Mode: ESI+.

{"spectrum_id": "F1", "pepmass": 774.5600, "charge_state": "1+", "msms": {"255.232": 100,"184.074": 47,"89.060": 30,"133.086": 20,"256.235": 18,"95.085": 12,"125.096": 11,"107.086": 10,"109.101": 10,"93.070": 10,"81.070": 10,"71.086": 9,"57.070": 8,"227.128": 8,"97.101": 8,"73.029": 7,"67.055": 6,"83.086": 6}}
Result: Small ions: 109.101 C8H13+, 107.086 C8H11+, 97.101 C7H13+, 95.085 C7H11+, 93.070 C7H9+, 89.060 C4H9O2+, 83.086 C6H11+, 81.070 C6H9+, 73.029 C3H5O2+, 71.086 C5H11+, 67.055 C5H7+, 57.070 C4H9+. Possible markers: 89.060 (polyethylene glycol unit). No confident formula. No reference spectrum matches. Retention 5.5 min.

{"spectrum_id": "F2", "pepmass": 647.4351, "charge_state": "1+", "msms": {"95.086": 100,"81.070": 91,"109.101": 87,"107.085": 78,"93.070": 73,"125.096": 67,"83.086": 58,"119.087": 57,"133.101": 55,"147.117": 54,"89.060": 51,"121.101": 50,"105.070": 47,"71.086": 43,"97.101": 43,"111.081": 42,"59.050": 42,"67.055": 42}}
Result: C32H64NaO11+; most likely C32H64O11 as [M+Na]+. No structure assigned. This ion alone may not settle the call. (p = 0.83). Retention 5.5 min.
Peaks:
59.050 C3H7O+
67.055 C5H7+
71.086 C5H11+
81.070 C6H9+
83.086 C6H11+
89.060 C4H9O2+
93.070 C7H9+
95.086 C7H11+
97.101 C7H13+
105.070 C8H9+
107.085 C8H11+
109.101 C8H13+
111.081 C7H11O+
121.101 C9H13+
133.101 C10H13+
147.117 C11H15+

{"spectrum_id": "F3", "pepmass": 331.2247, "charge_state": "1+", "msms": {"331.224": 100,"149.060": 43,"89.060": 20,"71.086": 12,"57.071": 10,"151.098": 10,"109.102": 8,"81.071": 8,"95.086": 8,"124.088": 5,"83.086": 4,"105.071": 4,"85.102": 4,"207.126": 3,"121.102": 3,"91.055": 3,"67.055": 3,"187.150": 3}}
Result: Small ions: 121.102 C9H13+, 109.102 C8H13+, 105.071 C8H9+, 95.086 C7H11+, 91.055 C7H7+, 89.060 C4H9O2+, 85.102 C6H13+, 83.086 C6H11+, 81.071 C6H9+, 71.086 C5H11+, 67.055 C5H7+, 57.071 C4H9+. Possible markers: 89.060 (polyethylene glycol unit). No confident formula. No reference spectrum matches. Retention 5.5 min.

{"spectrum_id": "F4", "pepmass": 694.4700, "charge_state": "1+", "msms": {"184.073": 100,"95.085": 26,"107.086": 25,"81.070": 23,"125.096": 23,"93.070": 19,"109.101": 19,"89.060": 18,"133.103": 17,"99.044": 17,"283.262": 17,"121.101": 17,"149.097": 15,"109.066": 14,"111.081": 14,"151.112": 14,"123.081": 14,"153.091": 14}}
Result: Small ions: 121.101 C9H13+, 109.101 C8H13+, 109.066 C7H9O+, 107.086 C8H11+, 95.085 C7H11+, 93.070 C7H9+, 89.060 C4H9O2+, 81.070 C6H9+. Possible markers: 89.060 (polyethylene glycol unit). No confident formula. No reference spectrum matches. Retention 5.6 min.

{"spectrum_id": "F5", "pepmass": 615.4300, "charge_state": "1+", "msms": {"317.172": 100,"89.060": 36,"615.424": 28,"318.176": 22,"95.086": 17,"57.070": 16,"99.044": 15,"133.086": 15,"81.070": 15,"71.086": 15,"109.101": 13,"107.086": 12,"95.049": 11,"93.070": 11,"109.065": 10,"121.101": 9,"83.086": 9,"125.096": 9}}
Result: Small ions: 121.101 C9H13+, 109.101 C8H13+, 107.086 C8H11+, 95.086 C7H11+, 93.070 C7H9+, 89.060 C4H9O2+, 83.086 C6H11+, 81.070 C6H9+, 71.086 C5H11+, 57.070 C4H9+. Possible markers: 89.060 (polyethylene glycol unit). No confident formula. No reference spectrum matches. Retention 5.6 min.

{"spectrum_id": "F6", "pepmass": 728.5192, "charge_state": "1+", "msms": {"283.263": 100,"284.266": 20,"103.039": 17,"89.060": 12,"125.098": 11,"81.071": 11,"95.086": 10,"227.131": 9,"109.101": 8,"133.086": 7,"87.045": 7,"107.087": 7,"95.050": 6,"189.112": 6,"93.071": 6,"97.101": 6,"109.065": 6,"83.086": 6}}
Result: A weak lead: PC 30:0, C38H76NO8P, [M+Na]+. This ion alone may not settle the call. (p = 0.69). Retention 5.6 min.
Peaks:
81.071 C6H9+
83.086 C6H11+
87.045 C4H7O2+
93.071 C7H9+
95.050 C6H7O+
95.086 C7H11+
97.101 C7H13+
103.039 C4H7O3+
107.087 C8H11+
109.065 C7H9O+
109.101 C8H13+
189.112 C9H17O4+
283.263 C18H35O2+

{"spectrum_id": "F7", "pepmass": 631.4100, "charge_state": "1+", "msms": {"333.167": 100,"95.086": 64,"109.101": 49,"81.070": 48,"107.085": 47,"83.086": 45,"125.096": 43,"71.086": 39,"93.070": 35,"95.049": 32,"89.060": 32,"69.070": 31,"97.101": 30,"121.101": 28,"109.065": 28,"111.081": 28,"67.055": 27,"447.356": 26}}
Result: Small ions: 121.101 C9H13+, 109.101 C8H13+, 107.085 C8H11+, 97.101 C7H13+, 95.086 C7H11+, 93.070 C7H9+, 89.060 C4H9O2+, 83.086 C6H11+, 81.070 C6H9+, 71.086 C5H11+, 69.070 C5H9+, 67.055 C5H7+. Possible markers: 89.060 (polyethylene glycol unit). No confident formula. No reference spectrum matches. Retention 5.6 min.

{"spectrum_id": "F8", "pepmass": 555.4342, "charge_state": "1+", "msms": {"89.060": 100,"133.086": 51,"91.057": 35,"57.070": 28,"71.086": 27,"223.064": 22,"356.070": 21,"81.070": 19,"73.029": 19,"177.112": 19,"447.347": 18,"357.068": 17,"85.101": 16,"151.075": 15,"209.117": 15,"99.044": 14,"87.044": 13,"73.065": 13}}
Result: Small ions: 89.060 C4H9O2+, 87.044 C4H7O2+, 85.101 C6H13+, 81.070 C6H9+, 73.029 C3H5O2+, 71.086 C5H11+, 57.070 C4H9+. Possible markers: 89.060 (polyethylene glycol unit). No confident formula. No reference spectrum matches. Retention 5.6 min.

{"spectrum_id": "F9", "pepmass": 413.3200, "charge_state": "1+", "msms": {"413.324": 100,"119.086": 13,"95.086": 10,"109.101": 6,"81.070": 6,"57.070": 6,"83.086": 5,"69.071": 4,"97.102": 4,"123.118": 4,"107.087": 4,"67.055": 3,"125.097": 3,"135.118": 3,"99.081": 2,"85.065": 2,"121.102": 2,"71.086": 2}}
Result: Small ions: 135.118 C10H15+, 123.118 C9H15+, 121.102 C9H13+, 119.086 C9H11+, 109.101 C8H13+, 107.087 C8H11+, 97.102 C7H13+, 95.086 C7H11+, 83.086 C6H11+, 81.070 C6H9+, 71.086 C5H11+, 69.071 C5H9+, 67.055 C5H7+, 57.070 C4H9+. Formula candidates: C23H45N2O2S+, score 0.10. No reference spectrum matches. Retention 5.7 min.

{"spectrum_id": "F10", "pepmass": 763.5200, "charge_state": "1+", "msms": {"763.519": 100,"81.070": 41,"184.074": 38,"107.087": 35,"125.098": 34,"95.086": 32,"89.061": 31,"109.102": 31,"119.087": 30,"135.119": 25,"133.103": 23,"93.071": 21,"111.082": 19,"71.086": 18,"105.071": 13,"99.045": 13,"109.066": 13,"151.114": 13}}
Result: Small ions: 111.082 C7H11O+, 109.102 C8H13+, 109.066 C7H9O+, 107.087 C8H11+, 105.071 C8H9+, 99.045 C5H7O2+, 95.086 C7H11+, 93.071 C7H9+, 89.061 C4H9O2+, 81.070 C6H9+, 71.086 C5H11+. Possible markers: 89.061 (polyethylene glycol unit). No confident formula. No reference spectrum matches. Retention 5.7 min.

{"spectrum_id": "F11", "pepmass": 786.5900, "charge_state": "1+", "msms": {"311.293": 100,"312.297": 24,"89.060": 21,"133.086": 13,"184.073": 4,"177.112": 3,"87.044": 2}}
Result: [M+NH4]+ of C40H80O13; a weak lead is CCCCCCCCCCCCCCCCCC(=O)OCCOCCOCCOCCOCCOCCOCCOCCOCCOCCOCCO or something close to it. (p = 0.68). Retention 5.8 min.
Peaks:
89.060 C4H9O2+
133.086 C6H13O3+
311.293 C20H39O2+
Chance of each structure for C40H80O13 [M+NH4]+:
68% CCCCCCCCCCCCCCCCCC(=O)OCCOCCOCCOCCOCCOCCOCCOCCOCCOCCOCCO
32% something else

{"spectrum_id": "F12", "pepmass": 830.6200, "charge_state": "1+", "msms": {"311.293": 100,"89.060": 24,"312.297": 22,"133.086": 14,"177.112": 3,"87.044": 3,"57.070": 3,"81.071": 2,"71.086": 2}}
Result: [M+NH4]+ of C42H84O14; probably CCCCCCCCCCCCCCCCCC(=O)OCCOCCOCCOCCOCCOCCOCCOCCOCCOCCOCCOCCO or a near isomer. (p = 0.73). Retention 5.8 min.
Peaks:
89.060 C4H9O2+
133.086 C6H13O3+
311.293 C20H39O2+
Chance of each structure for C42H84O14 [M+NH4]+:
73% CCCCCCCCCCCCCCCCCC(=O)OCCOCCOCCOCCOCCOCCOCCOCCOCCOCCOCCOCCO
27% something else

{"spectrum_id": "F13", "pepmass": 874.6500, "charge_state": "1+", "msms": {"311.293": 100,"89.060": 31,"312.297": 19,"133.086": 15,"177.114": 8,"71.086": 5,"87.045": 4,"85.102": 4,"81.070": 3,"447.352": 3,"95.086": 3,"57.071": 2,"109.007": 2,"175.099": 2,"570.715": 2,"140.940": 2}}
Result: C44H92NO15+; most likely C44H88O15 as [M+NH4]+. No structure assigned. (p = 0.88). Retention 5.8 min.
Peaks:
71.086 C5H11+
85.102 C6H13+
87.045 C4H7O2+
89.060 C4H9O2+
133.086 C6H13O3+
311.293 C20H39O2+
Chance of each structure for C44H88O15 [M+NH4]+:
22% CCCCCCCCCCCCCCCCCC(=O)OCCOCCOCCOCCOCCOCCOCCOCCOCCOCCOCCOCCOCCO (in silico)
78% something else

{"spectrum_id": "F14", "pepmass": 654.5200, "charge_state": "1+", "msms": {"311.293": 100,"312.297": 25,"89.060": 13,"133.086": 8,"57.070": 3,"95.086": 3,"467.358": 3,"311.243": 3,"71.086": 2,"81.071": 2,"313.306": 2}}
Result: [M+NH4]+ of C34H68O10; probably CCCCCCCCCCCCCCCCCC(=O)OCCOCCOCCOCCOCCOCCOCCOCCO or a near isomer. Likely class: Fatty Acyls. (p = 0.73). Retention 5.9 min.
Peaks:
311.293 C20H39O2+
Chance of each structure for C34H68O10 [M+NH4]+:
73% CCCCCCCCCCCCCCCCCC(=O)OCCOCCOCCOCCOCCOCCOCCOCCO
27% something else

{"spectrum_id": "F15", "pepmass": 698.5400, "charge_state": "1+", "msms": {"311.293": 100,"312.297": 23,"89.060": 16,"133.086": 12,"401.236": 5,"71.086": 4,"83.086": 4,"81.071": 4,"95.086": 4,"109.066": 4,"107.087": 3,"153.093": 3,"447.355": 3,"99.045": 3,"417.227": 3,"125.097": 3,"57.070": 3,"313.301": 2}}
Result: C36H76NO11+; most likely C36H72O11 as [M+NH4]+. No structure assigned. (p = 0.90). Retention 5.9 min.
Peaks:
71.086 C5H11+
89.060 C4H9O2+
133.086 C6H13O3+
311.293 C20H39O2+
401.236 C17H37O10+
Chance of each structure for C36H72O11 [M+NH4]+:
48% CCCCCCCCCCCCCCCCCC(=O)OCCOCCOCCOCCOCCOCCOCCOCCOCCO
52% something else

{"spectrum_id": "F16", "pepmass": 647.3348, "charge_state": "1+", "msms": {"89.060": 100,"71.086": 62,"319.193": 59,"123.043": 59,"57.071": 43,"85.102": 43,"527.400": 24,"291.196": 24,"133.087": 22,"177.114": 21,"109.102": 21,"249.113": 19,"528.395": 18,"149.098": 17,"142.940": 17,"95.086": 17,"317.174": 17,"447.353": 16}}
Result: Small ions: 109.102 C8H13+, 95.086 C7H11+, 89.060 C4H9O2+, 85.102 C6H13+, 71.086 C5H11+, 57.071 C4H9+. Possible markers: 89.060 (polyethylene glycol unit). No confident formula. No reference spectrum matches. Retention 5.9 min.

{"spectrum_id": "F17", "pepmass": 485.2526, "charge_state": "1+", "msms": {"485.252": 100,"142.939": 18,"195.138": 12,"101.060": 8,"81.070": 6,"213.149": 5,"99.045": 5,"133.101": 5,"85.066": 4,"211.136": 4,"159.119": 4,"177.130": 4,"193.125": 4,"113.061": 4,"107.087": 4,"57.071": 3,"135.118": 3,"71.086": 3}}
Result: Small ions: 135.118 C10H15+, 133.101 C10H13+, 113.061 C6H9O2+, 107.087 C8H11+, 99.045 C5H7O2+, 85.066 C5H9O+, 81.070 C6H9+, 71.086 C5H11+, 57.071 C4H9+. No confident formula. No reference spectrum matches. Retention 5.9 min.

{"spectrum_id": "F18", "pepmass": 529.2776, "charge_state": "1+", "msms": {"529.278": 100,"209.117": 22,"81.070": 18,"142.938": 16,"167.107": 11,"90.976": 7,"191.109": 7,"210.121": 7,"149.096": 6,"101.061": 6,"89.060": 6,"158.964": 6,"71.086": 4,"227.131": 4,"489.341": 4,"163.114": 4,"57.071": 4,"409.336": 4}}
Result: Small ions: 101.061 C5H9O2+, 89.060 C4H9O2+, 81.070 C6H9+, 71.086 C5H11+, 57.071 C4H9+. Possible markers: 89.060 (polyethylene glycol unit). No confident formula. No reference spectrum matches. Retention 5.9 min.

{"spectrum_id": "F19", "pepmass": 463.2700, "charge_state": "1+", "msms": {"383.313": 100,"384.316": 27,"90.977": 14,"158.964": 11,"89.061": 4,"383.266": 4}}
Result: [M+Na]+ of C21H44O7S; a weak lead is 2-[2-(2-pentadecoxyethoxy)ethoxy]ethyl hydrogen sulfate, CCCCCCCCCCCCCCCOCCOCCOCCOS(=O)(=O)O or something close to it. Likely class: Organic sulfuric acids and derivatives. (p = 0.69). Retention 5.9 min.
Peaks:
89.061 C4H9O2+
383.313 C21H44NaO4+
Chance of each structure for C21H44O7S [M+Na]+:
69% 2-[2-(2-pentadecoxyethoxy)ethoxy]ethyl hydrogen sulfate, CCCCCCCCCCCCCCCOCCOCCOCCOS(=O)(=O)O
31% something else

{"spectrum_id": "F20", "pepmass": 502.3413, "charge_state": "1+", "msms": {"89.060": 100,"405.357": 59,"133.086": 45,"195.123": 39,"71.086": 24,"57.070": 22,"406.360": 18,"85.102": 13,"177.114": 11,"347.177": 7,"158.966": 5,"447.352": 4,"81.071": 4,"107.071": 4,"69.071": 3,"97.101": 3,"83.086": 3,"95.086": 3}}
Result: [M+NH4]+ of C23H48O8S; a weak lead is CCCCCCCCCCCCCCCOCCOCCOCCOCCOS(=O)(=O)O or something close to it. Likely class: Organic sulfuric acids and derivatives. (p = 0.63). Retention 5.9 min.
Peaks:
57.070 C4H9+
71.086 C5H11+
81.071 C6H9+
85.102 C6H13+
89.060 C4H9O2+
133.086 C6H13O3+
195.123 C8H19O5+
405.357 C23H49O5+
Chance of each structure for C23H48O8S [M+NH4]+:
63% CCCCCCCCCCCCCCCOCCOCCOCCOCCOS(=O)(=O)O
37% something else

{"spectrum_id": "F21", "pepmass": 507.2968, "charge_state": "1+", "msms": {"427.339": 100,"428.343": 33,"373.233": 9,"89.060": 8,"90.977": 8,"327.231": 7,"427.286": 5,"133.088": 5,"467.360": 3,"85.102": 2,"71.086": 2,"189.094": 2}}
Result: [M+Na]+ of C23H48O8S; a weak lead is CCCCCCCCCCCCCCCOCCOCCOCCOCCOS(=O)(=O)O or something close to it. Likely class: Organic sulfuric acids and derivatives. (p = 0.66). Retention 5.9 min.
Peaks:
89.060 C4H9O2+
327.231 C17H36NaO2S+
427.286 C22H44NaO4S+
427.339 C23H48NaO5+
Chance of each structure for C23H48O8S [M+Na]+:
66% CCCCCCCCCCCCCCCOCCOCCOCCOCCOS(=O)(=O)O
34% something else

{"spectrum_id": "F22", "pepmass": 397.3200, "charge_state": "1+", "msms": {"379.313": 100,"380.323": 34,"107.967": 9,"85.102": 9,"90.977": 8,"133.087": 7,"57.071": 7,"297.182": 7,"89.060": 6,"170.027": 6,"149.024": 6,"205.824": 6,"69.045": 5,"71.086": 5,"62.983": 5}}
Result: Small ions: 89.060 C4H9O2+, 85.102 C6H13+, 71.086 C5H11+, 69.045 C3H5N2+, 57.071 C4H9+. No confident formula. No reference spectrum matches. Retention 6.6 min.

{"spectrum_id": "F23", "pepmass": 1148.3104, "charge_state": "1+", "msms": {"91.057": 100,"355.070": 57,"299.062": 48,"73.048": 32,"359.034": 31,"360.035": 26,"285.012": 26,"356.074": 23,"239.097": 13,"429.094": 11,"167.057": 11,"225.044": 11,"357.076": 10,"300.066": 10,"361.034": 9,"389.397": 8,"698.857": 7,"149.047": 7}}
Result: Reads as siloxane background ion. (p = 0.95). Retention 6.8 min.

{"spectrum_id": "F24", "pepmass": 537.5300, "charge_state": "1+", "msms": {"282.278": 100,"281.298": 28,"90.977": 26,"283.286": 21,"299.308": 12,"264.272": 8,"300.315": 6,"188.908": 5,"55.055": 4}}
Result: [M+H]+ of C34H68N2O2; a weak lead is N-[2-(hexadecanoylamino)ethyl]hexadecanamide, CCCCCCCCCCCCCCCC(=O)NCCNC(=O)CCCCCCCCCCCCCCC or something close to it. (p = 0.66). Retention 7.0 min.
Peaks:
282.278 C18H36NO+
299.308 C18H39N2O+
Chance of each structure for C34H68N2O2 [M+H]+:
66% N-[2-(hexadecanoylamino)ethyl]hexadecanamide, CCCCCCCCCCCCCCCC(=O)NCCNC(=O)CCCCCCCCCCCCCCC
34% something else

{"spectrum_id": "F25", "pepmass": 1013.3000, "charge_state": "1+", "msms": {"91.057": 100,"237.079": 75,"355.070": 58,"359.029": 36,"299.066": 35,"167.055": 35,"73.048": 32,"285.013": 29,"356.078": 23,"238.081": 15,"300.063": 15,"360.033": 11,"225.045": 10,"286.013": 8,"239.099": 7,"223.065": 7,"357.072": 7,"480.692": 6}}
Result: Reads as siloxane background ion. (p = 0.95). Retention 7.2 min.

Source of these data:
Source: Homo sapiens
Acquired on: Q Exactive
Preparation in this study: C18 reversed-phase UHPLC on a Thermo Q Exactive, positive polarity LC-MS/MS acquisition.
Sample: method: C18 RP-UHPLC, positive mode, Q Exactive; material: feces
Project: ONR HumanStudy
